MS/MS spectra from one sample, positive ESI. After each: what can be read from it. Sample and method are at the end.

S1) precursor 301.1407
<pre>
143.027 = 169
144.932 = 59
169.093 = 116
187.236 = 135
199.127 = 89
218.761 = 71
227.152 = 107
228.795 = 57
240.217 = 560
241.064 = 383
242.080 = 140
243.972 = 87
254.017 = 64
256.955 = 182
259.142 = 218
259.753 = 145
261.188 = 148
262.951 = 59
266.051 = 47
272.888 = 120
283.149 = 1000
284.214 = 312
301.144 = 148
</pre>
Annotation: Best ion formula, uncertain: C16H22NaO4+. Another ion of the same compound would help confirm this. Much of the strong signal is not assigned to this ion. It comes off at 26 s.

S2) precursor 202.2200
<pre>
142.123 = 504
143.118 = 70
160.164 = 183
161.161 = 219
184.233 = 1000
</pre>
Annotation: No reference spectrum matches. No formula scored well. It comes off at 67 s.

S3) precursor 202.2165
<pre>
128.953 = 104
142.159 = 323 = C9H20N+ (loss of C3H8O)
176.992 = 13
184.206 = 20 = C12H26N+ (loss of H2O)
202.216 = 1000 = C12H28NO+ precursor
</pre>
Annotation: Likely formula C12H27NO ([M+H]+, ion C12H28NO+). Estimated probability 0.86. It comes off at 79 s.

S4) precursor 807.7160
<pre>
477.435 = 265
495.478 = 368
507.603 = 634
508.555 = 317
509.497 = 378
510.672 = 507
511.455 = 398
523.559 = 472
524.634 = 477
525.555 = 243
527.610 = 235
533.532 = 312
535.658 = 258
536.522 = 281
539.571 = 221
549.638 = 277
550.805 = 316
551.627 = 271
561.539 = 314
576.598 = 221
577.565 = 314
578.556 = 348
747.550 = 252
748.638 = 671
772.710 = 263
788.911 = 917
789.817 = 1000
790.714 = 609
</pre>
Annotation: Best ion formula, uncertain: C49H95N2O6+. Another ion of the same compound would help confirm this. It comes off at 1588 s.

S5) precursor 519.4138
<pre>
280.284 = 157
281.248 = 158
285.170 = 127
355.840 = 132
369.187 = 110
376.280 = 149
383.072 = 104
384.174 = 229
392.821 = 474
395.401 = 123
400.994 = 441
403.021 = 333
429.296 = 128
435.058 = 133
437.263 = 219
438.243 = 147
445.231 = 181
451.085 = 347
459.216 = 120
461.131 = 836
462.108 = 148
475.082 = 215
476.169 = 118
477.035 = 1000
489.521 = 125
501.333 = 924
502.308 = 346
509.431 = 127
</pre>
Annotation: Best ion formula, uncertain: C31H55N2O4+. Another ion of the same compound would help confirm this. Much of the strong signal is not assigned to this ion. It comes off at 1774 s.

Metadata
Sample origin: Homo sapiens
Mass spectrometer: LTQ Velos ETD
Sample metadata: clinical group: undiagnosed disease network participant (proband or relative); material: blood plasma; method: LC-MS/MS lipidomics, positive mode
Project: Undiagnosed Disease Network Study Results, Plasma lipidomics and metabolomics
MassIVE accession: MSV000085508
